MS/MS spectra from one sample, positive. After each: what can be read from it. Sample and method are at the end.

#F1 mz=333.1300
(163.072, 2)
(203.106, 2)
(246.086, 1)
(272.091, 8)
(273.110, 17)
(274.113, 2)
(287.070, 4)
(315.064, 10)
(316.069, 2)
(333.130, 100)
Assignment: C16H22NaO6+; most likely C16H22O6 as [M+Na]+. No structure assigned. Observed at 4.3 min.

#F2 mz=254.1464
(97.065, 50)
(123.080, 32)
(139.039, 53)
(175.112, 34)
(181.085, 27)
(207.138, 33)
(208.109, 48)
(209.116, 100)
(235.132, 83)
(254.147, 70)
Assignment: Small ions: 97.065 C6H9O+. No confident formula. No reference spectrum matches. Observed at 4.3 min.

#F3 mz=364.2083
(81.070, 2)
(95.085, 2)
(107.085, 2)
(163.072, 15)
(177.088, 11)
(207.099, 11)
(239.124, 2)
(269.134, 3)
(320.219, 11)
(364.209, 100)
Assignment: Tentative composition C18H31NNaO5+. This ion alone may not settle the call. Observed at 4.2 min.
Peak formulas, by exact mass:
  81.070 C6H9+
  95.085 C7H11+
  107.085 C8H11+
  163.072 C8H12NaO2+
  177.088 C9H14NaO2+ loss of C9H17NO3
  207.099 C10H16NaO3+ loss of C8H15NO2
  239.124 C11H20NaO4+ loss of C7H11NO
  320.219 C17H31NNaO3+ loss of CO2
  364.209 precursor

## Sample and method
Sample origin: Alternaria
Acquired on: Q Exactive
This injection: method: C18 reverse phase, positive ESI, Q Exactive; time: 3 weeks; material: fungal culture extract; extract: ethyl acetate
Dataset: Chemical and Genetic Fungal Diversity
